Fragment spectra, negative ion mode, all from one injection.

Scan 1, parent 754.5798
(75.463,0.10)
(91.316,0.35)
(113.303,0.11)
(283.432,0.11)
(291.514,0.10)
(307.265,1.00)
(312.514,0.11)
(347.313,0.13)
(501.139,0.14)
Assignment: Likely the lipid PE O-38:3 (C43H82NO7P, [M-H]-). Much of the strong signal is not assigned to this ion.

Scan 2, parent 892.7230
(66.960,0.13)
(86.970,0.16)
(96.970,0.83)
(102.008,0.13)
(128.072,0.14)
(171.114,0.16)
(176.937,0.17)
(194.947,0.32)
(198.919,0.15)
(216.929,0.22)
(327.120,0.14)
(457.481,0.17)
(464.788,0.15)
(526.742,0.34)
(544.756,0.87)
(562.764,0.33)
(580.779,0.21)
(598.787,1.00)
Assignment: No formula scored well. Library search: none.

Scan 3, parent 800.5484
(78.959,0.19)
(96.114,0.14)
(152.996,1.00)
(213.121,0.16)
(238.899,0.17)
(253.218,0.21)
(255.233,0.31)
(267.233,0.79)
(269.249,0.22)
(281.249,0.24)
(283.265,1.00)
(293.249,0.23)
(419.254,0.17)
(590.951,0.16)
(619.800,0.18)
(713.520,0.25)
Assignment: Likely the lipid PS 37:2 (C43H80NO10P, [M-H]-).
Annotated peaks: 78.959: O3P-; 152.996: C3H6O5P-; 253.218: C16H29O2-; 255.233: C16H31O2-; 267.233: C17H31O2-; 269.249: C17H33O2-; 281.249: C18H33O2-; 283.265: C18H35O2-; 293.249: C19H33O2-

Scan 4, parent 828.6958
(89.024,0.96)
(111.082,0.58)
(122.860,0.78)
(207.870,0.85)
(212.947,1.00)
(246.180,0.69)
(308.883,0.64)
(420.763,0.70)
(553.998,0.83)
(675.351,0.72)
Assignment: Ion formula probably C48H94NO9-. Much of the strong signal is not assigned to this ion.

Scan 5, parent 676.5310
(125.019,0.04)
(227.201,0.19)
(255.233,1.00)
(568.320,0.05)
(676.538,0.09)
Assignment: Likely the lipid PE O-32:0 (C37H76NO7P, [M-H]-).
Annotated peaks: 227.201: C14H27O2-; 255.233: C16H31O2-

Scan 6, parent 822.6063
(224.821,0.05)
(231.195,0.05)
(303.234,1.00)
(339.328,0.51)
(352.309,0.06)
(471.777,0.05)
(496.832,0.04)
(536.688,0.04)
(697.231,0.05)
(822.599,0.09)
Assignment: Ion C47H85NO8P-, likely [M-H]- of C47H86NO8P; structure open. Class: Glycerophospholipids.
Annotated peaks: 303.234: C20H31O2-; 339.328: C22H43O2-; 822.599: C47H85NO8P- precursor

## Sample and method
Organism or sample type: Homo sapiens
Mass spectrometer: Thermo Q Exactive Orbitrap
Sample metadata: extract: butanol-methanol (1:1); method: negative polarity, reversed-phase C18; material: LNCaP AI cells; strain: LNCaP AI; chromatography: Reversed phase; Acquity CSH C18 (100 x 2.1mm, 1.7um)
Dataset: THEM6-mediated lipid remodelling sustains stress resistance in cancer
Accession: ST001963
